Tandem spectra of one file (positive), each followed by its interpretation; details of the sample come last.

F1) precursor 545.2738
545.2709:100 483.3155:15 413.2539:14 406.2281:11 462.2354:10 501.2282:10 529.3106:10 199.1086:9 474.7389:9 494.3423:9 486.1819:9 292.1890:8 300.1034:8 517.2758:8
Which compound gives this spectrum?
Best ion formula, uncertain: C29H38N4NaO5+. This ion alone may not settle the call. Retention time: 335 s.

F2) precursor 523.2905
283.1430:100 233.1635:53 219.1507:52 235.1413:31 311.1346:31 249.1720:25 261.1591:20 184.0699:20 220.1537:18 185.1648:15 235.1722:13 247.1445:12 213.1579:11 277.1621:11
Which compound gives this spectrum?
Best ion formula, uncertain: C29H39N4O5+. Retention time: 335 s.
Annotated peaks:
  m/z 185.1648 C10H21N2O+
  m/z 247.1445 C14H19N2O2+
  m/z 261.1591 C15H21N2O2+
  m/z 283.1430 C17H19N2O2+
  m/z 311.1346 C13H19N4O5+

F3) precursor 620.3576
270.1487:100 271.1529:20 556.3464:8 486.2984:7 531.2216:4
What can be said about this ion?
Best ion formula, uncertain: C37H50NO7+. Retention time: 366 s.
Annotated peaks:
  m/z 270.1487 C17H20NO2+
  m/z 486.2984 C32H40NO3+
Chance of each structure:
  CC1(C)CC2=C(Cc3cc(C(=O)CC4CCC5C6=CC(=O)C(C(C)(C)O)OC6CCC5(C)C4(C)C(=O)O)c(N)cc32)C(C)(C)O1 as [M+H]+ (in silico) (5%)
  Voluhemin A, CC(C)=CC1OC2C(OC3CCC4(C)C(O)(CCC5CC6(O)c7c(CC8OC8(C)C)cccc7NC6(O)C54C)C34OC24)C(C)(C)O1 as [M+H-H2O]+ (4%)
  CC(C)=CC1OC2C(OC3CCC4(C)C5(C)c6[nH]c7c(O)ccc(CC8OC8(C)C)c7c6CC5CCC4(O)C34OC24)C(C)(C)O1 as [M+H]+ (in silico) (3%)
  not listed (88%)

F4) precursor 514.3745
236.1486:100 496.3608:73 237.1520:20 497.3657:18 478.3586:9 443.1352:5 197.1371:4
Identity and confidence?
Best ion formula, uncertain: C28H52NO7+. Retention time: 328 s.
Annotated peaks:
  m/z 236.1486 C10H22NO5+
  m/z 496.3608 C28H50NO6+ loss of H2O

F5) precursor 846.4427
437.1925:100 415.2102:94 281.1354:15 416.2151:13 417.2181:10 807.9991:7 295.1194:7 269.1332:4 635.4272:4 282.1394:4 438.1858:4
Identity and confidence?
Best ion formula, uncertain: C48H64NO12+. This ion alone may not settle the call. Retention time: 350 s.

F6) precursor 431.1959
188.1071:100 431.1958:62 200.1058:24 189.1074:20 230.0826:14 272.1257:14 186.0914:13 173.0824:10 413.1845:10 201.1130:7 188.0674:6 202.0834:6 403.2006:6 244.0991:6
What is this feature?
Best ion formula, uncertain: C26H27N2O4+. Retention time: 345 s.
Annotated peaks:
  m/z 186.0914 C12H12NO+
  m/z 188.1071 C12H14NO+
  m/z 200.1058 C13H14NO+
  m/z 230.0826 C16H10N2+•
  m/z 403.2006 C25H27N2O3+ loss of CO
  m/z 413.1845 C26H25N2O3+ loss of H2O
  m/z 431.1958 precursor

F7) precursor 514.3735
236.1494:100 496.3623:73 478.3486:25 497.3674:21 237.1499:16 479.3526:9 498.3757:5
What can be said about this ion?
Best ion formula, uncertain: C28H52NO7+. This scan alone may not settle the call. Retention time: 329 s.
Annotated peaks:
  m/z 236.1494 C10H22NO5+
  m/z 496.3623 C28H50NO6+ loss of H2O

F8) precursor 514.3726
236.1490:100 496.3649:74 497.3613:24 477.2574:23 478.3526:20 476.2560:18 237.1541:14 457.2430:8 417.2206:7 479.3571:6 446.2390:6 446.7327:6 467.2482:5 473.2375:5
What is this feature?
Best ion formula, uncertain: C28H52NO7+. This scan alone may not settle the call. Retention time: 333 s.
Annotated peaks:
  m/z 236.1490 C10H22NO5+
  m/z 478.3526 C28H48NO5+ loss of 2 H2O
  m/z 496.3649 C28H50NO6+ loss of H2O

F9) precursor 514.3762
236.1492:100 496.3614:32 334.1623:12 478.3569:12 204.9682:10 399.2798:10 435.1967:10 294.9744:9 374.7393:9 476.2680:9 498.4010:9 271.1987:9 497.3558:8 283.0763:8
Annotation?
Best ion formula, uncertain: C28H52NO7+. This scan alone may not settle the call. Retention time: 325 s.
Annotated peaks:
  m/z 236.1492 C10H22NO5+
  m/z 496.3614 C28H50NO6+ loss of H2O

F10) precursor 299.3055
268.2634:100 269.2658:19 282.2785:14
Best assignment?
Likely formula C18H38N2O ([M+H]+, ion C18H39N2O+). This scan alone may not settle the call. Retention time: 356 s.
Annotated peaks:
  m/z 268.2634 C17H34NO+ loss of CH5N
  m/z 282.2785 C18H36NO+ loss of NH3

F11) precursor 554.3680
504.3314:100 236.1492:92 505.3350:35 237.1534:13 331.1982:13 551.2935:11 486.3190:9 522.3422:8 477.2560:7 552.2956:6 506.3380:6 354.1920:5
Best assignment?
Best ion formula, uncertain: C30H52NO8+. This ion alone may not settle the call. Retention time: 312 s.
Annotated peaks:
  m/z 236.1492 C10H22NO5+
  m/z 354.1920 C18H28NO6+
  m/z 486.3190 C29H44NO5+ loss of CH8O3
  m/z 504.3314 C29H46NO6+ loss of CH6O2
  m/z 522.3422 C29H48NO7+ loss of CH4O

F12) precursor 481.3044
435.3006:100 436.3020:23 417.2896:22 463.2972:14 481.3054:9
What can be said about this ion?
Losses from the precursor: CH2O2 to 435.3006, CH2O2 + H2O to 417.2896. Tentative formulas, best first: C29H41N2O4+ 0.71. If right, neutral C29H40N2O4, [M+H]+. If C29H41N2O4+: fragment formulas: 463.2972 C29H39N2O3+, 435.3006 C28H39N2O2+, 417.2896 C28H37N2O+. Retention time: 342 s.

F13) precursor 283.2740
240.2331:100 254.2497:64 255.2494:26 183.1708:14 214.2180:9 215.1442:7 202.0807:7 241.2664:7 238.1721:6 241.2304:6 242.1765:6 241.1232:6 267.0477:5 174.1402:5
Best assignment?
Ion formula C17H35N2O+; adduct and structure open. This scan alone may not settle the call. Retention time: 328 s.

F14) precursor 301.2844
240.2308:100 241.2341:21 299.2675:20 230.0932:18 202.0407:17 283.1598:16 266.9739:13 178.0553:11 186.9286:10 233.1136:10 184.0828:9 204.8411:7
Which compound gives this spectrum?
Best ion formula, uncertain: C17H37N2O2+. Retention time: 338 s.

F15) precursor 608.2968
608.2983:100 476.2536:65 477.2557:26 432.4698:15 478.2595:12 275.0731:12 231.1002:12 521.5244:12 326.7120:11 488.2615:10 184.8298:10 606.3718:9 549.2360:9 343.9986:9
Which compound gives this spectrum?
Losses from the precursor: C5H8O4 to 476.2536. Retention time: 330 s.

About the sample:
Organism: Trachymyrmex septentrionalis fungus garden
Mass spectrometer: maXis
Sample: material: fungus garden; extract: dichloromethane/methanol; method: C18 reversed phase, ESI, maXis Q-TOF
Title: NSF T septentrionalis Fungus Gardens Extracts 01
